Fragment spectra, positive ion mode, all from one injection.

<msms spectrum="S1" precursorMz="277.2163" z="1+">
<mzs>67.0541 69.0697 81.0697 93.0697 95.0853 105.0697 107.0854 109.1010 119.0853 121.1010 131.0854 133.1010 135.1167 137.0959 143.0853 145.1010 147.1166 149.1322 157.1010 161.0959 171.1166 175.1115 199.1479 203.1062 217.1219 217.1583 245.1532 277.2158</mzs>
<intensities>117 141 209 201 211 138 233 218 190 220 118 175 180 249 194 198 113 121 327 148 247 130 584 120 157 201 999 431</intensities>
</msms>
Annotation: Fragments: 199.1479 C15H19+, 137.0959 C9H13O+. The ion is C18H29O2+. Confidence 1.00. RT = 585 s

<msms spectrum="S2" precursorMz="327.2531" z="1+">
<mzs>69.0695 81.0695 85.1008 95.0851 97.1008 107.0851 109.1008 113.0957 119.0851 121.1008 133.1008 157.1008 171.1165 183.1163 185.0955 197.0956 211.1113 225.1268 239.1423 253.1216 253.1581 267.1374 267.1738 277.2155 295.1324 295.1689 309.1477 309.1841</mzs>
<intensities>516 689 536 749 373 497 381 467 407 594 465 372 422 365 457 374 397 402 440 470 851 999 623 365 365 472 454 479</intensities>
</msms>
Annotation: Fragments: 95.0851 C7H11+, 81.0695 C6H9+. Ion formula probably C19H35O4+. RT = 585 s

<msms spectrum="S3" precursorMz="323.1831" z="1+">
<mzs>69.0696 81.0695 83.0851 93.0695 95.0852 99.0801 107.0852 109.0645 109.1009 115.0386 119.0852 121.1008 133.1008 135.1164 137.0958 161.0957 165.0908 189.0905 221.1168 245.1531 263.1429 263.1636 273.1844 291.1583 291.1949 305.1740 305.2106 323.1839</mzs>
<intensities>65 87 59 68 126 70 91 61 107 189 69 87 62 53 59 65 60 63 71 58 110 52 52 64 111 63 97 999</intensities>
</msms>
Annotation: Main product ions: 115.0386 C5H7O3+, 95.0852 C7H11+. Ion C16H28NaO5+, likely [M+Na]+ of C16H28O5; structure open. Confidence 0.88. RT = 580 s

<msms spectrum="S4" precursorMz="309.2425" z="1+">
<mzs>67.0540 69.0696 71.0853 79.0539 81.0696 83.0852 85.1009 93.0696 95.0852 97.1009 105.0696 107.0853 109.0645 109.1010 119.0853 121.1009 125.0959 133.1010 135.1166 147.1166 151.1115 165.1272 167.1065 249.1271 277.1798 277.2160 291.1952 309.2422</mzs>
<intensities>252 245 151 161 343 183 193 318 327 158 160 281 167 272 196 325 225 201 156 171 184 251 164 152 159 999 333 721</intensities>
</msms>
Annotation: Mass differences fit CH4O to 277.2160. Main product ions: 277.2160 C18H29O2+, 95.0852 C7H11+, 81.0696 C6H9+. Ion C19H33O3+, likely [M+H]+ of C19H32O3; structure open. Confidence 0.71. RT = 584 s

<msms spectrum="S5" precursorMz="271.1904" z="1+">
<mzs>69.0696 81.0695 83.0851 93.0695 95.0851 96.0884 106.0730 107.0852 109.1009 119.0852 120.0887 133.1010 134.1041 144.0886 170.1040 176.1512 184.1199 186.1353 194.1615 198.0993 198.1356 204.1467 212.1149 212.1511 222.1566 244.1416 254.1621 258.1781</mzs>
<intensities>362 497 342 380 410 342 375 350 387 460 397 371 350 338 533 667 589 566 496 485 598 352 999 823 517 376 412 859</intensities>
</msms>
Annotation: The ion is C15H27O4+. This scan alone may not settle the call. Much of the strong signal is not assigned to this ion. RT = 574 s

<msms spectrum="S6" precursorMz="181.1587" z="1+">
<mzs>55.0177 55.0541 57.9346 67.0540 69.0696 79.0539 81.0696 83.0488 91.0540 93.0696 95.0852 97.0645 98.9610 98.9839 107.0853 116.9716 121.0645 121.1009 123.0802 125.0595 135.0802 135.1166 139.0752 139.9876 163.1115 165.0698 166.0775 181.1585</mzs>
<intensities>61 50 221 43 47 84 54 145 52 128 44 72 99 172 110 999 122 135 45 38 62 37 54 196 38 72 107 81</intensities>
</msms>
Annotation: Main product ions: 121.1009 C9H13+, 93.0696 C7H9+, 83.0488 C5H7O+. The ion is C12H21O+. Much of the strong signal is not assigned to this ion. RT = 591 s

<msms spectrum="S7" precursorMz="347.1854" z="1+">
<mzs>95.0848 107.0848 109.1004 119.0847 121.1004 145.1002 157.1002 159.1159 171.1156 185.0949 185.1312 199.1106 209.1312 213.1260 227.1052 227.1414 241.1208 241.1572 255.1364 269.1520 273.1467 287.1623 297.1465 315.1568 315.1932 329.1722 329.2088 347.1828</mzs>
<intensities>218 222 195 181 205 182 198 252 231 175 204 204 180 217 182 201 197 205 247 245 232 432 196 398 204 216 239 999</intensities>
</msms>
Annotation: Mass differences fit C6H10O5 to 185.1312. Peaks explained: 255.1364 C17H19O2+, 171.1156 C13H15+, 159.1159 C12H15+, 107.0848 C8H11+. The ion is C20H27O5+. Confidence 1.00. RT = 570 s

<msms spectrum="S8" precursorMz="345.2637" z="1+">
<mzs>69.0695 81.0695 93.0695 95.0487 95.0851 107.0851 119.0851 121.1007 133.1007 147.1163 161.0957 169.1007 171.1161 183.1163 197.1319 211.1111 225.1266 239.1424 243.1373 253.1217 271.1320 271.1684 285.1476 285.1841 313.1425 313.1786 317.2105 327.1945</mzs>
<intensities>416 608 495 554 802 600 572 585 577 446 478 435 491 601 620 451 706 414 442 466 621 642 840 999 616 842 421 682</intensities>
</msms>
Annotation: Ion formula probably C19H37O5+. This ion alone may not settle the call. RT = 585 s

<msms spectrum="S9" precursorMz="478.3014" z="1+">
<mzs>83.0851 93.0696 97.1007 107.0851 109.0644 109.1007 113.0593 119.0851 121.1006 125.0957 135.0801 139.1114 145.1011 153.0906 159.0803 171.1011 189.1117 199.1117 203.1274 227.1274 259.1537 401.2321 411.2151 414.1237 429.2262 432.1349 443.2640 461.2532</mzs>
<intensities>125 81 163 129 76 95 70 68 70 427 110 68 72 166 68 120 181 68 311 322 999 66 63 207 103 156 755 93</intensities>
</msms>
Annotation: Mass differences fit H2O + NH3 to 443.2640. Assigned ions: 443.2640 C23H39O8+, 259.1537 C13H23O5+, 227.1274 C12H19O4+, 203.1274 C10H19O4+, 189.1117 C9H17O4+, 125.0957 C8H13O+. Ion formula probably C23H44NO9+. RT = 577 s

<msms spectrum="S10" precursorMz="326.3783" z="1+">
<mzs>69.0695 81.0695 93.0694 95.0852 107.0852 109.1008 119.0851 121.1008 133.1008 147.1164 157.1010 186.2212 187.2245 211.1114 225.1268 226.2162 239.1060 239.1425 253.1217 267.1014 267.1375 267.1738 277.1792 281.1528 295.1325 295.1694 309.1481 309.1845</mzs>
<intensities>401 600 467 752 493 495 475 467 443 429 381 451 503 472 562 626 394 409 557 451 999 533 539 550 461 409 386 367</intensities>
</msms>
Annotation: Ion formula probably C22H48N+. The call may need more than this one scan. Much of the strong signal is not assigned to this ion. RT = 560 s

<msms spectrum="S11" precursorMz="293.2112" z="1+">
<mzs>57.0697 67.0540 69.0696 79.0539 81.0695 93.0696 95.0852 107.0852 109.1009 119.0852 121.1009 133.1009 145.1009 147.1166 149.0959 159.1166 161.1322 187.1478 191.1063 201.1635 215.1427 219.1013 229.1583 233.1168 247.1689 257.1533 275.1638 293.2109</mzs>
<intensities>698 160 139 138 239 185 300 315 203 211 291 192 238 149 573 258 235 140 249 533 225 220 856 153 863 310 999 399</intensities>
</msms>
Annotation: Mass differences fit C2H6O to 247.1689. Assigned ions: 247.1689 C16H23O2+, 229.1583 C16H21O+. The ion is C18H29O3+. Confidence 1.00. RT = 578 s

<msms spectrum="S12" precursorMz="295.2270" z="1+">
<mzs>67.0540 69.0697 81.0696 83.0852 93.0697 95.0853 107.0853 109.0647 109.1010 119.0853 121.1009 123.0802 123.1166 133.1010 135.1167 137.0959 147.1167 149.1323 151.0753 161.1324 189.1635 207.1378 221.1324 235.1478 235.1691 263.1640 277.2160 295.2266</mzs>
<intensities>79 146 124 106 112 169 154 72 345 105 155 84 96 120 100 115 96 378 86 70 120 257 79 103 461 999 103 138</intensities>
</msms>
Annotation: Mass differences fit H2O to 277.2160. Assigned ions: 235.1691 C15H23O2+, 149.1323 C11H17+, 109.1010 C8H13+. The ion is C18H31O3+. Confidence 1.00. RT = 586 s

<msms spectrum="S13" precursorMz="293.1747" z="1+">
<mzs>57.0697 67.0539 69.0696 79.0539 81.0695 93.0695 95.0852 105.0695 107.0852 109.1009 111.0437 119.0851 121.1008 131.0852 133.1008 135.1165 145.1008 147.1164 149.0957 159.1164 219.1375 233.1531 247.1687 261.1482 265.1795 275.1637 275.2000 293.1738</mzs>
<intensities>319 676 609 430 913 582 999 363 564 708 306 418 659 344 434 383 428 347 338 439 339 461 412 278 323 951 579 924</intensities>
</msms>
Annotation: Mass differences fit H2O to 275.1637, CH2O2 to 247.1687, C2H4O2 to 233.1531, C6H10O4 to 147.1164. The ion is C17H25O4+. This scan alone may not settle the call. Confidence 0.98. RT = 576 s

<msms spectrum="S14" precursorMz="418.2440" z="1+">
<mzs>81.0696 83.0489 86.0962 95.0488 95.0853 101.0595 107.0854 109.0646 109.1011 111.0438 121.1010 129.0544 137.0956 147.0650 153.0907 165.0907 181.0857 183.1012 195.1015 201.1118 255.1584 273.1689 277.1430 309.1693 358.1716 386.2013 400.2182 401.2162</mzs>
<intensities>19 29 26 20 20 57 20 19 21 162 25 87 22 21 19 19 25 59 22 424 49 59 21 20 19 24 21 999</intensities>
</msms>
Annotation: Mass differences fit NH3 to 401.2162. Main product ions: 401.2162 C20H33O8+, 201.1118 C10H17O4+, 129.0544 C6H9O3+, 111.0438 C6H7O2+. [M+NH4]+ of C20H32O8; best candidate, uncertain: (AA-BD)2 cylic, O=C1CCCCC(=O)OCCCCOC(=O)CCCCC(=O)OCCCCO1. Likely class: Carboxylic acids and derivatives. Confidence 0.68. RT = 561 s.
Chance of each structure for C20H32O8 [M+NH4]+: (AA-BD)2 cylic, O=C1CCCCC(=O)OCCCCOC(=O)CCCCC(=O)OCCCCO1, p=68% | not listed, p=32%

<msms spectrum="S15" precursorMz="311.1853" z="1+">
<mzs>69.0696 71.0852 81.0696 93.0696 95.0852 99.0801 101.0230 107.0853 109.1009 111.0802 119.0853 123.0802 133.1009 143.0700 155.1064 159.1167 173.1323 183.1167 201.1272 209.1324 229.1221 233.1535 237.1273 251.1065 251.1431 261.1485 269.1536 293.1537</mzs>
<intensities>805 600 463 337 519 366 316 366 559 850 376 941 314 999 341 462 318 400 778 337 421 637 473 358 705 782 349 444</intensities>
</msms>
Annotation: Assigned ions: 143.0700 C7H11O3+, 123.0802 C8H11O+, 111.0802 C7H11O+, 69.0696 C5H9+. Ion C17H27O5+, likely [M+H]+ of C17H26O5; structure open. Confidence 0.85. RT = 564 s

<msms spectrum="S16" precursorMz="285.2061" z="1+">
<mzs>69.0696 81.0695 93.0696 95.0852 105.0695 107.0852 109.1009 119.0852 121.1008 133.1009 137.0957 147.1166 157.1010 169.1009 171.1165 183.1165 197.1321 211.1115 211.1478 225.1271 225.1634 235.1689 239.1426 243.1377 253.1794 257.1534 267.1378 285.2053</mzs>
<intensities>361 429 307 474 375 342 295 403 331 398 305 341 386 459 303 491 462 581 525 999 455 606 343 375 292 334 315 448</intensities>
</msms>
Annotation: Mass differences fit CH4O to 253.1794. The ion is C16H29O4+. Confidence 1.00. RT = 572 s

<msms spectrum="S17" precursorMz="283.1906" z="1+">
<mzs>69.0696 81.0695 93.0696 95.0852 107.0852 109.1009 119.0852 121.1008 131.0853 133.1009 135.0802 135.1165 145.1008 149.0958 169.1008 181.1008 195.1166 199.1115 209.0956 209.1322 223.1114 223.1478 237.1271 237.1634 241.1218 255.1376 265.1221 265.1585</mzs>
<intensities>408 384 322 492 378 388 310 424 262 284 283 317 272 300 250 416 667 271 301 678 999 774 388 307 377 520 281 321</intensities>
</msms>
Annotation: Peaks explained: 195.1166 C15H15+, 181.1008 C14H13+, 121.1008 C9H13+, 109.1009 C8H13+, 95.0852 C7H11+, 69.0696 C5H9+. Ion formula probably C16H27O4+. Confidence 0.75. RT = 559 s

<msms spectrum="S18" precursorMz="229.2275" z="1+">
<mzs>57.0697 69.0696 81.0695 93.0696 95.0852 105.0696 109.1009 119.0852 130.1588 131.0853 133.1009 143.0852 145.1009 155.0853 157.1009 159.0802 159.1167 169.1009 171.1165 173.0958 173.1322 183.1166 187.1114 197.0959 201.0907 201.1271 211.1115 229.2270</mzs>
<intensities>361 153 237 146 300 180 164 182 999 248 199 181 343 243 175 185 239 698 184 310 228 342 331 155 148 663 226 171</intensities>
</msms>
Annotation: The ion is C13H29N2O+. This scan alone may not settle the call. RT = 571 s

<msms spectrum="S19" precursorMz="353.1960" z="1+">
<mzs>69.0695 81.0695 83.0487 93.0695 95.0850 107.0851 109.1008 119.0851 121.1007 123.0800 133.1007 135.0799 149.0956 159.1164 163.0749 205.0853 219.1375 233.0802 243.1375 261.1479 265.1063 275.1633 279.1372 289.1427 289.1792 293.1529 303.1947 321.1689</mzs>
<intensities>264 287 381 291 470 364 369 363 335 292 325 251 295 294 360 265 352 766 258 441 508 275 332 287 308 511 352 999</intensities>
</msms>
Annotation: Mass differences fit CH4O to 321.1689, CH2O2 + H2O to 289.1792. Fragment formulas: 321.1689 C18H25O5+, 265.1063 C14H17O5+, 95.0850 C7H11+. Ion C19H29O6+, likely [M+H]+ of C19H28O6; structure open. Confidence 0.86. RT = 572 s

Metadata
Mass spectrometer: Orbitrap Fusion Lumos
Material: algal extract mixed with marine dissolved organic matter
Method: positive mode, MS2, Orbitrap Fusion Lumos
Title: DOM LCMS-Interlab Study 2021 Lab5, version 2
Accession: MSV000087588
